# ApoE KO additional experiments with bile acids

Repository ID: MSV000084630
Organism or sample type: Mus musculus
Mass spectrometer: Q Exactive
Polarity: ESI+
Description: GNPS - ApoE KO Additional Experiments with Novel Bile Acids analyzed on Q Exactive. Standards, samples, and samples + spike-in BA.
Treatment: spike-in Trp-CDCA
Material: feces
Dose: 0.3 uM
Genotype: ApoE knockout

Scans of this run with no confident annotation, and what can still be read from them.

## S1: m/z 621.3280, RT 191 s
299.1391 ... 7 = C17H19N2O3+
333.1835 ... 4
346.1918 ... 8 = C22H24N3O+
348.2073 ... 9 = C22H26N3O+
357.1447 ... 5 = C19H21N2O5+
358.1525 ... 4
373.1760 ... 100 = C20H25N2O5+
406.2126 ... 7 = C24H28N3O3+
421.2357 ... 4
464.2184 ... 25 = C26H30N3O5+
465.2261 ... 26
496.2450 ... 9 = C27H34N3O6+
497.2520 ... 6
589.3029 ... 13 = C33H41N4O6+ (CH4O lost)
Interpretation: Ion formula probably C34H45N4O7+. Estimated probability 0.74.

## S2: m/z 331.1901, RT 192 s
75.0447 ... 4 = C3H7O2+
95.0860 ... 5 = C7H11+
173.0961 ... 6 = C12H13O+
187.1118 ... 6 = C13H15O+
197.0962 ... 4
209.1326 ... 13 = C16H17+
211.1118 ... 41 = C15H15O+
211.1446 ... 5
225.1274 ... 4 = C16H17O+
249.1639 ... 10 = C19H21+ (CH6O4 lost)
267.1744 ... 100 = C19H23O+ (CH2O2 + H2O lost)
285.1849 ... 39 = C19H25O2+ (CH2O2 lost)
313.1803 ... 8 = C20H25O3+ (H2O lost)
331.1906 ... 15 = precursor
Interpretation: Tentatively 15-Hydroxy-7-oxodehydroabietic acid, CC(C)(O)c1ccc2c(c1)C(=O)CC1C(C)(C(=O)O)CCCC21C or a related isomer (C20H26O4, [M+H]+). Likely class: Prenol lipids. Estimated probability 0.67.
Possible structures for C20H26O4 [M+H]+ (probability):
- 15-Hydroxy-7-oxodehydroabietic acid, CC(C)(O)c1ccc2c(c1)C(=O)CC1C(C)(C(=O)O)CCCC21C (0.24)
- C=C(CO)c1ccc2c(c1)C(O)CC1C(C)(C(=O)O)CCCC21C (0.12)
- not listed (0.64)

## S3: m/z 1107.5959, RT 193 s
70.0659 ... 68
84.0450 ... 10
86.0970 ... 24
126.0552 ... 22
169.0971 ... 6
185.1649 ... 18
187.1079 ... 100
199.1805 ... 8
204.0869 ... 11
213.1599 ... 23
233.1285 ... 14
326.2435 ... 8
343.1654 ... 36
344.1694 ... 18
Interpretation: Fragments with one fitting formula: 126.0552 C6H8NO2+, 86.0970 C5H12N+, 84.0450 C4H6NO+, 70.0659 C4H8N+. No formula scored well. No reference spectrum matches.

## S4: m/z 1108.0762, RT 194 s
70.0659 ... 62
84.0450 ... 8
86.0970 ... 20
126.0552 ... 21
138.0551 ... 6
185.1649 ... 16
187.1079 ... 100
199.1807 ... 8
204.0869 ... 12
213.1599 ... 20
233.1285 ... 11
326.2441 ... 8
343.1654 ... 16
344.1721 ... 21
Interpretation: Fragments with one fitting formula: 138.0551 C7H8NO2+, 126.0552 C6H8NO2+, 86.0970 C5H12N+, 84.0450 C4H6NO+, 70.0659 C4H8N+. No formula scored well. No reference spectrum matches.

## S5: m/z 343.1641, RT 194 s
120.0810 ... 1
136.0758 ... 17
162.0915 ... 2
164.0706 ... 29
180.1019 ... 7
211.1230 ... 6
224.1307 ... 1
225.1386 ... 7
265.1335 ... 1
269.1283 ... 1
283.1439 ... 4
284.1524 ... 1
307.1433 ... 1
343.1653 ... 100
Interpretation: Neutral losses: C2H4O2 to 283.1439, C5H8O4 to 211.1230. Fragments with one fitting formula: 136.0758 C8H10NO+. No formula scored well. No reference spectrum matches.

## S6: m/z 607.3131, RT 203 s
180.1021 ... 13 = C10H14NO2+
257.1288 ... 2
287.1394 ... 3
301.1548 ... 30 = C17H21N2O3+
303.1700 ... 4 = C17H23N2O3+
315.1341 ... 8 = C17H19N2O4+
317.1498 ... 100 = C17H21N2O4+
359.1602 ... 7 = C19H23N2O5+
464.2180 ... 3
482.2294 ... 7 = C26H32N3O6+
Interpretation: Ion formula probably C33H43N4O7+. Likely class: Tetrapyrroles and derivatives. A better scan would help confirm this. Estimated probability 0.74.

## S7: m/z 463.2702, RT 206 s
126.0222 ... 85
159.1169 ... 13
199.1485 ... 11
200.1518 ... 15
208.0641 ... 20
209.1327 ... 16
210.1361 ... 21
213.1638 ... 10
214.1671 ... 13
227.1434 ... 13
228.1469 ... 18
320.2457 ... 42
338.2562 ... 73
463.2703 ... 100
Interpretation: Ion formula probably C26H39O7+. Possibly formed in the source. Some main peaks are unassigned, so the spectrum may be mixed.

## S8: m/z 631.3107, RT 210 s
132.0422 ... 14 = C6H7NNaO+
146.0577 ... 4
191.0555 ... 2
202.0840 ... 36 = C10H13NNaO2+
204.0633 ... 20 = C9H11NNaO3+
205.0711 ... 9 = C8H13O6+
206.0789 ... 5 = C9H13NNaO3+
325.1524 ... 16
329.1474 ... 100
631.3107 ... 3 = precursor
Interpretation: Ion formula probably C33H44N4NaO7+. Estimated probability 0.51.
Possible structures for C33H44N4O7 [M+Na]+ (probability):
- CCC1=C(C)C(Cc2[nH]c(Cc3[nH]c(CC4NC(=O)C(C)=C4CCO)c(C)c3CCC(=O)O)c(CCC(=O)O)c2C)NC1=O (0.25)
- not listed (0.75)

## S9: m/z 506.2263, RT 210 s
134.0450 ... 5 = C4H8NO4+
146.0578 ... 8 = C7H9NNaO+
148.0039 ... 4
149.9995 ... 4
173.0813 ... 4 = C8H13O4+
188.0685 ... 6 = C9H11NNaO2+
202.0841 ... 42 = C10H13NNaO2+
216.0633 ... 17 = C10H11NNaO3+
217.0712 ... 11 = C9H13O6+
313.1524 ... 43 = C16H22N2NaO3+
325.1523 ... 9 = C17H22N2NaO3+
337.1526 ... 16 = C18H22N2NaO3+
381.1427 ... 6 = C19H22N2NaO5+
506.2266 ... 100 = precursor
Interpretation: Likely formula C26H33N3O6 ([M+Na]+, ion C26H33N3NaO6+). Estimated probability 0.84.

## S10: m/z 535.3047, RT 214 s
60.0816 ... 33 = C3H10N+
85.0291 ... 64 = C4H5O2+
93.0704 ... 14 = C7H9+
107.0860 ... 12 = C8H11+
121.1015 ... 31 = C9H13+
126.0222 ... 77 = C2H8NO3S+
133.1014 ... 14 = C10H13+
135.1170 ... 14 = C10H15+
144.1021 ... 31 = C7H14NO2+
147.1169 ... 13 = C11H15+
249.1850 ... 39 = C16H25O2+
409.3067 ... 15 = C23H41N2O4+
410.2904 ... 69 = C23H40NO5+
535.3035 ... 100 = precursor
Interpretation: Likely formula C25H46N2O8S ([M+H]+, ion C25H47N2O8S+). Estimated probability 0.83.
Possible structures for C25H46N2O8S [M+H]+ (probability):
- C[N+](C)(C)CC(CC(=O)[O-])OC(=O)CCCCCCCC=CCCCCCC(=O)NCCS(=O)(=O)O (in silico) (0.18)
- not listed (0.82)

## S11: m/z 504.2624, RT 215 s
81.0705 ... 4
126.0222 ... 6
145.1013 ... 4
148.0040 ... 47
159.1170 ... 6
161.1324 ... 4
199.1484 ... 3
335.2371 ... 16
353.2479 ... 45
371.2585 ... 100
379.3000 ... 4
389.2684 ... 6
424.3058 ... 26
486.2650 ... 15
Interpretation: The ion is C24H42NO8S+.

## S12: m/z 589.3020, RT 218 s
297.1237 ... 8 = C17H17N2O3+
299.1390 ... 18 = C17H19N2O3+
301.1547 ... 8 = C17H21N2O3+
333.1834 ... 21 = C21H23N3O+•
346.1913 ... 46 = C22H24N3O+
348.2071 ... 42 = C22H26N3O+
392.1968 ... 16 = C23H26N3O3+
405.2047 ... 10 = C24H27N3O3+•
406.2126 ... 26 = C24H28N3O3+
421.2360 ... 16 = C25H31N3O3+•
447.2153 ... 7
464.2182 ... 100 = C26H30N3O5+
465.2260 ... 40 = C26H31N3O5+•
589.3024 ... 23 = precursor
Interpretation: Likely formula C33H40N4O6 ([M+H]+, ion C33H41N4O6+). Likely class: Tetrapyrroles and derivatives. Estimated probability 0.85.
Possible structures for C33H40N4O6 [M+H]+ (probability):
- CC=C1C(=CC2=NC(=Cc3[nH]c(CC4NC(=O)C(CC)=C4C)c(C)c3CCC(=O)O)C(CCC(=O)O)=C2C)NC(=O)C1C (in silico) (0.10)
- not listed (0.90)

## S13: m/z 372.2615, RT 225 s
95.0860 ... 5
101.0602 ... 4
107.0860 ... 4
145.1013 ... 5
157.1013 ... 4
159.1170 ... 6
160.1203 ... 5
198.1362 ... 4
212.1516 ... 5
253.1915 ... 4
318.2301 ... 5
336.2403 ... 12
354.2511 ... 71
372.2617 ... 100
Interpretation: The ion is C24H35O3+. What was isolated is the M+1 isotope of that ion.

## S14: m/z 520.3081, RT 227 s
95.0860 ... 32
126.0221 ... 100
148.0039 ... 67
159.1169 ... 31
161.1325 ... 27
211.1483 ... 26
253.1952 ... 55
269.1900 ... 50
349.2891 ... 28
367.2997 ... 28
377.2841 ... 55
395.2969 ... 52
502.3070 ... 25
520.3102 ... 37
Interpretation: Fragments with one fitting formula: 161.1325 C12H17+, 159.1169 C12H15+, 95.0860 C7H11+. No formula scored well. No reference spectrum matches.

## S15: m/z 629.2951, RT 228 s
147.0656 ... 4 = C6H11O4+
171.0656 ... 4 = C8H11O4+
188.0684 ... 5 = C9H11NNaO2+
202.0841 ... 7 = C10H13NNaO2+
295.1420 ... 12 = C16H20N2NaO2+
313.1525 ... 100 = C16H22N2NaO3+
325.1532 ... 3
327.1320 ... 4 = C16H20N2NaO4+
339.1316 ... 4
381.1425 ... 29
382.1505 ... 6
505.2184 ... 3
629.2953 ... 14 = precursor
Interpretation: Likely formula C33H42N4O7 ([M+Na]+, ion C33H42N4NaO7+). Likely class: Tetrapyrroles and derivatives. Estimated probability 0.83.
